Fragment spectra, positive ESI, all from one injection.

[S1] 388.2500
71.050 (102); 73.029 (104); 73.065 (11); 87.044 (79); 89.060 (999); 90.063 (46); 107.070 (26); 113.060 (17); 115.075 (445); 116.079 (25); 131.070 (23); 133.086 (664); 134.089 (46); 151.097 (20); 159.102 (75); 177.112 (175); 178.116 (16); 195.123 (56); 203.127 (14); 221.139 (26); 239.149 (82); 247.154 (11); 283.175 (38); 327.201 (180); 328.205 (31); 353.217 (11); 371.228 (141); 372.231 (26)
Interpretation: Ranked ion formulas (unconfirmed): C20H38NO4S+, score 0.22. Small ions: 89.060 C4H9O2+, 87.044 C4H7O2+, 73.029 C3H5O2+. Retention 1.7 min.

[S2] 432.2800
71.049 (99) C4H7O+; 73.029 (105) C3H5O2+; 73.065 (12); 87.044 (101) C4H7O2+; 89.060 (999) C4H9O2+ (piece *CCOCCO); 90.063 (43); 107.070 (21); 113.060 (21); 115.075 (463) C6H11O2+; 116.079 (30); 131.070 (31); 133.086 (666) C6H13O3+ (piece *CCOCCOCCO); 134.089 (43); 151.097 (14); 159.102 (86) C8H15O3+; 177.112 (176) C8H17O4+ (piece *CCOCCOCCOCCO); 178.116 (16); 195.123 (40); 203.128 (35); 221.139 (29); 239.149 (45) C10H23O6+ (piece *OCCOCCOCCOCCOCCO); 247.153 (12); 283.175 (46) C12H27O7+ (piece *OCCOCCOCCOCCOCCOCCO); 327.201 (13); 371.228 (79) C16H35O9+ (piece *OCCOCCOCCOCCOCCOCCOCCOCCO); 372.232 (16); 415.254 (97) C18H39O10+ loss of NH3; 416.257 (20)
Interpretation: Likely Nonaethylene glycol, OCCOCCOCCOCCOCCOCCOCCOCCOCCO (C18H38O10, [M+NH4]+). Confidence 0.84. Retention 1.8 min.
Possible structures for C18H38O10 [M+NH4]+ (probability): Nonaethylene glycol, OCCOCCOCCOCCOCCOCCOCCOCCOCCO 0.84; none of these 0.16

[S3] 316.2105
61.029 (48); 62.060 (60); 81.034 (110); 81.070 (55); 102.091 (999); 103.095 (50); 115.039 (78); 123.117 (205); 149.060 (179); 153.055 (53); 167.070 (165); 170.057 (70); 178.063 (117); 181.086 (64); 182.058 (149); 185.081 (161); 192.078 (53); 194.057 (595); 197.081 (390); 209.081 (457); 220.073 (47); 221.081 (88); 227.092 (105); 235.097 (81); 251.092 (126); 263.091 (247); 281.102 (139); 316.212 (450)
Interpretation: Ion formula C16H30NO5+; adduct and structure open. This scan alone may not settle the call. Much of the strong signal is not assigned to this ion. Retention 1.7 min.

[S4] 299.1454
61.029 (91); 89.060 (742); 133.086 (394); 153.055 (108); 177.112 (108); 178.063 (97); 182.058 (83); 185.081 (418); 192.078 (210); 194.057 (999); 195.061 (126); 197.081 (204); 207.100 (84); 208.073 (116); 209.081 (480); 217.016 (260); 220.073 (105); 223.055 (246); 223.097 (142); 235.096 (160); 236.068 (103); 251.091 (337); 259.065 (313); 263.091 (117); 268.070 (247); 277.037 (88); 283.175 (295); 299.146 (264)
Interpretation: Ion formula probably C13H24NaO6+. This scan alone may not settle the call. Retention 1.7 min.

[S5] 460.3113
73.065 (16); 87.044 (55) C4H7O2+; 89.060 (999) C4H9O2+; 90.063 (39); 131.071 (20); 133.086 (756) C6H13O3+; 134.089 (46); 175.097 (13); 177.112 (226) C8H17O4+; 178.115 (16); 221.139 (39); 265.164 (14); 283.175 (16); 327.201 (21); 371.228 (23); 415.254 (208) C18H39O10+ loss of C2H7N; 416.257 (44); 460.311 (66) precursor
Interpretation: [M+NH4]+ of C20H42O10; best candidate, uncertain: PEG-10EO, CCOCCOCCOCCOCCOCCOCCOCCOCCOCCO. Likely class: Organooxygen compounds. Confidence 0.55. Retention 1.9 min.
Possible structures for C20H42O10 [M+NH4]+ (probability): PEG-10EO, CCOCCOCCOCCOCCOCCOCCOCCOCCOCCO 0.55; none of these 0.45

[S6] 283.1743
84.045 (50); 86.097 (76); 87.044 (21); 89.060 (999) C4H9O2+ (piece *CCOCCO); 90.063 (44); 95.049 (12); 99.044 (47) C5H7O2+; 107.071 (16); 109.064 (12); 114.066 (62); 123.080 (12); 132.102 (82); 133.086 (411) C6H13O3+ (piece *CCOCCOCCO); 134.089 (22); 145.100 (15); 165.090 (15); 177.112 (68) C8H17O4+ (piece *CCOCCOCCOCCO); 178.114 (12); 183.100 (11); 195.122 (18); 197.129 (93); 205.122 (18); 207.098 (15); 239.145 (16); 243.130 (67); 247.130 (22); 265.141 (70); 266.141 (12)
Interpretation: Likely Hexaethylene glycol, OCCOCCOCCOCCOCCOCCO (C12H26O7, [M+H]+). Likely class: Organooxygen compounds. This scan alone may not settle the call. Confidence 0.83. Retention 1.8 min.
Possible structures for C12H26O7 [M+H]+ (probability): Hexaethylene glycol, OCCOCCOCCOCCOCCOCCO 0.83; none of these 0.17

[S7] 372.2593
87.044 (27); 89.060 (999) C4H9O2+; 90.063 (41); 131.070 (12); 133.086 (791) C6H13O3+; 134.089 (54); 177.112 (239) C8H17O4+; 178.115 (21); 195.123 (11); 221.139 (39); 239.149 (41) C10H23O6+; 283.175 (45) C12H27O7+ loss of C4H11NO; 327.201 (609) C14H31O8+ loss of C2H7N; 328.205 (102); 372.260 (76) precursor
Interpretation: Likely formula C16H34O8 ([M+NH4]+, ion C16H38NO8+). Likely class: Organooxygen compounds. Confidence 0.87. Retention 1.7 min.
Possible structures for C16H34O8 [M+NH4]+ (probability): CCOCCOCCOCCOCCOCCOCCOCCO 0.30; CCC(O)COCCOCCOCCOCCOCCOCCO 0.05; none of these 0.65

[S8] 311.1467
73.029 (152) C3H5O2+; 81.034 (40) C5H5O+; 85.028 (74) C4H5O2+; 89.060 (558) C4H9O2+; 95.049 (36) C6H7O+; 101.060 (112) C5H9O2+; 103.039 (102) C4H7O3+; 109.065 (37) C7H9O+; 125.059 (40) C7H9O2+; 133.086 (309) C6H13O3+; 145.085 (77) C7H13O3+; 163.075 (37) C10H11O2+; 177.112 (107) C8H17O4+; 181.086 (71) C10H13O3+; 183.101 (43); 192.077 (111); 197.081 (239) C10H13O4+; 206.057 (120); 221.081 (481); 222.084 (44); 223.098 (125) C12H15O4+ loss of C2H9NaO2; 236.068 (177); 247.096 (96); 251.093 (133); 275.091 (94); 293.136 (81) C14H22NaO5+ loss of H2O; 295.176 (197); 311.145 (999) precursor
Interpretation: Ion formula probably C14H24NaO6+. This scan alone may not settle the call. Confidence 0.61. Retention 1.7 min.

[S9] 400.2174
57.070 (57) C4H9+; 71.086 (89) C5H11+; 73.029 (182) C3H5O2+; 74.097 (242); 83.049 (75) C5H7O+; 85.029 (172) C4H5O2+; 86.096 (54); 87.044 (175) C4H7O2+; 89.060 (931) C4H9O2+; 101.060 (91) C5H9O2+; 103.039 (999) C4H7O3+; 103.075 (161) C5H11O2+; 111.044 (151) C6H7O2+; 127.075 (222) C7H11O2+; 129.055 (72) C6H9O3+; 133.086 (582) C6H13O3+; 140.069 (615); 145.050 (54) C6H9O4+; 147.065 (224) C6H11O4+; 177.112 (157) C8H17O4+; 191.091 (216) C8H15O5+; 235.118 (179) C10H19O6+; 239.150 (68) C10H23O6+; 279.143 (385) C12H23O7+; 309.157 (214); 341.118 (218); 355.162 (85) C14H27O10+ loss of C2H7N; 381.189 (64)
Interpretation: Ion formula probably C16H34NO10+. Confidence 0.81. Retention 1.8 min.

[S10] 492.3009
69.034 (113) C4H5O+; 73.029 (60) C3H5O2+; 84.081 (127) C5H10N+; 87.044 (277) C4H7O2+; 89.060 (999) C4H9O2+; 90.063 (33); 95.049 (32); 101.060 (68) C5H9O2+; 107.070 (70) C4H11O3+; 113.060 (512) C6H9O2+; 130.086 (34); 131.071 (94) C6H11O3+; 133.086 (666) C6H13O3+; 147.113 (30); 151.097 (69) C6H15O4+; 157.087 (78) C8H13O3+; 175.097 (95) C8H15O4+; 177.112 (123) C8H17O4+; 195.123 (58) C8H19O5+; 197.081 (108) C10H13O4+; 201.113 (74) C10H17O4+; 205.048 (89); 239.150 (57) C10H23O6+; 281.160 (32); 325.186 (30); 413.232 (142); 447.349 (58); 475.275 (67) C20H43O12+ loss of NH3
Interpretation: Ion formula probably C20H46NO12+. Another ion of the same compound would help confirm this. Confidence 0.73. Retention 1.8 min.

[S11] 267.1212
81.070 (183) C6H9+; 85.065 (133) C5H9O+; 89.060 (280) C4H9O2+; 95.086 (192) C7H11+; 99.044 (412) C5H7O2+; 101.060 (244) C5H9O2+; 105.034 (295) C7H5O+; 105.070 (126) C8H9+; 107.086 (159) C8H11+; 109.065 (158) C7H9O+; 111.081 (140) C7H11O+; 121.101 (186) C9H13+; 123.080 (234) C8H11O+; 125.060 (199) C7H9O2+; 135.080 (133) C9H11O+; 141.091 (146) C8H13O2+; 145.101 (140) C11H13+; 149.096 (290) C10H13O+; 167.107 (306) C10H15O2+; 189.127 (287); 191.107 (313) C12H15O2+ loss of H5NaO3; 207.138 (167); 209.117 (974) C12H17O3+ loss of H3NaO2; 213.128 (126); 231.140 (209); 249.113 (168); 249.148 (582); 267.120 (999) precursor
Interpretation: Likely formula C12H20O5 ([M+Na]+, ion C12H20NaO5+). Confidence 0.86. Retention 1.8 min.

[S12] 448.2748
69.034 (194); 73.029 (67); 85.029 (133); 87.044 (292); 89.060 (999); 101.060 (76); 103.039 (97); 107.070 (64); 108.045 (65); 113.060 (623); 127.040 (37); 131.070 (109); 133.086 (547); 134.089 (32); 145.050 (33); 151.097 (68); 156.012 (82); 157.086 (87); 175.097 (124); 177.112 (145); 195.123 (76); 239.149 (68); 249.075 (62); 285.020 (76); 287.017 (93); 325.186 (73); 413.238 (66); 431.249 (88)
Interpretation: Ranked ion formulas (unconfirmed): C22H42NO6S+, score 0.09. Small ions: 107.070 C4H11O3+, 103.039 C4H7O3+, 89.060 C4H9O2+, 87.044 C4H7O2+, 85.029 C4H5O2+, 73.029 C3H5O2+. Retention 1.7 min.

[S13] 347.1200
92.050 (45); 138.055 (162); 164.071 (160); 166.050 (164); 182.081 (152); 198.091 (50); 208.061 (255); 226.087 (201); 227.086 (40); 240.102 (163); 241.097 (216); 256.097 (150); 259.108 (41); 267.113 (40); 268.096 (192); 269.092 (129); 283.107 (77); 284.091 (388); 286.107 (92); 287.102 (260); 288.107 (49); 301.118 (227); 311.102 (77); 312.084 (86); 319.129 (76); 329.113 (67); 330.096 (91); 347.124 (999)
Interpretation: Precursor loses H2O + NH3 to 312.084. Small ions: 92.050 C6H6N+. Retention 1.8 min.

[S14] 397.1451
70.066 (15); 72.081 (223); 89.060 (63) C4H9O2+; 97.028 (13); 133.086 (50) C6H13O3+; 167.070 (999) C9H11O3+; 177.113 (10); 185.042 (37); 185.080 (20); 191.070 (42) C11H11O3+; 234.087 (105) C11H15NaO4+•; 235.094 (135) C11H16NaO4+; 236.098 (12); 301.102 (10); 313.106 (48); 327.201 (14); 333.133 (19); 345.134 (94); 397.147 (899) precursor
Interpretation: Tentatively Dihydrosyringin, COc1cc(CCCO)cc(OC)c1OC1OC(CO)C(O)C(O)C1O or a related isomer (C17H26O9, [M+Na]+). Confidence 0.51. Retention 1.7 min.
Possible structures for C17H26O9 [M+Na]+ (probability): Dihydrosyringin, COc1cc(CCCO)cc(OC)c1OC1OC(CO)C(O)C(O)C1O 0.41; none of these 0.59

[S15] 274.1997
81.070 (156) C6H9+; 93.070 (326) C7H9+; 95.049 (319) C6H7O+; 95.086 (534) C7H11+; 97.101 (282) C7H13+; 99.044 (305) C5H7O2+; 101.060 (287) C5H9O2+; 107.049 (274) C7H7O+; 107.086 (255) C8H11+; 109.065 (297) C7H9O+; 111.081 (278) C7H11O+; 123.080 (387) C8H11O+; 127.075 (166) C7H11O2+; 135.081 (154) C9H11O+; 139.039 (558) C7H7O3+; 140.107 (999); 149.060 (307) C9H9O2+; 153.092 (263); 165.092 (276); 179.107 (158) C11H15O2+ loss of C3H13NO2; 195.102 (267); 197.118 (462) C11H17O3+ loss of C3H11NO; 231.082 (306); 232.155 (447) C11H22NO4+ loss of C3H6; 237.112 (301); 239.091 (165); 247.096 (154); 249.092 (157)
Interpretation: Ion formula probably C14H28NO4+. This scan alone may not settle the call. Confidence 0.88. Retention 1.7 min.

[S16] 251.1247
69.070 (139) C5H9+; 79.055 (35); 81.070 (25); 93.070 (29); 97.065 (85) C6H9O+; 104.107 (29); 115.075 (57) C6H11O2+; 125.060 (146) C7H9O2+; 125.096 (22); 132.080 (45); 137.096 (22); 143.070 (644) C7H11O3+; 153.091 (31); 161.081 (221) C7H13O4+ loss of C5H7Na; 191.070 (24); 192.078 (47); 194.058 (26); 197.081 (33); 197.117 (34); 199.097 (78) C10H15O4+ loss of C2H5Na; 206.118 (134); 217.107 (999); 220.074 (23); 223.096 (38); 227.040 (60); 235.118 (22); 236.068 (26); 251.125 (452) precursor
Interpretation: Ion formula probably C12H20NaO4+. Confidence 0.59. Retention 1.7 min.

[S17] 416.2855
73.065 (11); 87.044 (34); 89.060 (999) C4H9O2+; 90.063 (39); 131.070 (21); 133.086 (727) C6H13O3+; 134.089 (48); 177.112 (259) C8H17O4+; 178.115 (21); 221.139 (40) C10H21O5+; 239.149 (15); 265.165 (15); 283.175 (41) C12H27O7+; 327.201 (31); 371.228 (348) C16H35O9+ loss of C2H7N; 372.231 (76); 416.286 (83) precursor
Interpretation: Likely formula C18H38O9 ([M+NH4]+, ion C18H42NO9+). Likely class: Organooxygen compounds. Confidence 0.84. Retention 1.8 min.
Possible structures for C18H38O9 [M+NH4]+ (probability): 3,6,9,12,15,18,21,24-octaoxahexacosan-1-ol, CCOCCOCCOCCOCCOCCOCCOCCOCCO 0.41; none of these 0.59

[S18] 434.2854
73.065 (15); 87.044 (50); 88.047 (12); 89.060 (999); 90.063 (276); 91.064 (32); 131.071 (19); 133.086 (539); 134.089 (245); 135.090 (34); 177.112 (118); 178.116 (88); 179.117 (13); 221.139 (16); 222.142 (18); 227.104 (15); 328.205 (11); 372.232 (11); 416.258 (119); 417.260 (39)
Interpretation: Ion formula probably C18H42NO10+. The selected precursor is its M+2 isotope peak. Confidence 0.51. Retention 1.9 min.

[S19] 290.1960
81.070 (127) C6H9+; 93.070 (249) C7H9+; 95.086 (131) C7H11+; 99.044 (310) C5H7O2+; 109.065 (246) C7H9O+; 123.044 (334) C7H7O2+; 123.080 (247) C8H11O+; 125.060 (252) C7H9O2+; 125.096 (150) C8H13O+; 139.039 (436) C7H7O3+; 149.096 (133) C10H13O+; 151.039 (283) C8H7O3+; 151.076 (278) C9H11O2+; 153.091 (118) C9H13O2+; 173.096 (121) C12H13O+; 195.102 (393) C11H15O3+ loss of C3H13NO2; 199.028 (347); 209.118 (233) C12H17O3+ loss of C2H11NO2; 217.039 (999); 219.102 (134); 226.144 (146) C12H20NO3+ loss of C2H8O2; 235.049 (515); 237.113 (558); 243.017 (122); 255.122 (587); 272.092 (233); 272.185 (128) C14H26NO4+ loss of H2O; 273.067 (126)
Interpretation: Ion formula probably C14H28NO5+. This scan alone may not settle the call. Confidence 0.72. Retention 1.7 min.

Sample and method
Species: Homo sapiens
MS platform: Q Exactive
Time: day 3
Extract: ethanol-water (9:1)
Method: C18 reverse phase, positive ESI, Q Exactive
Material: feces
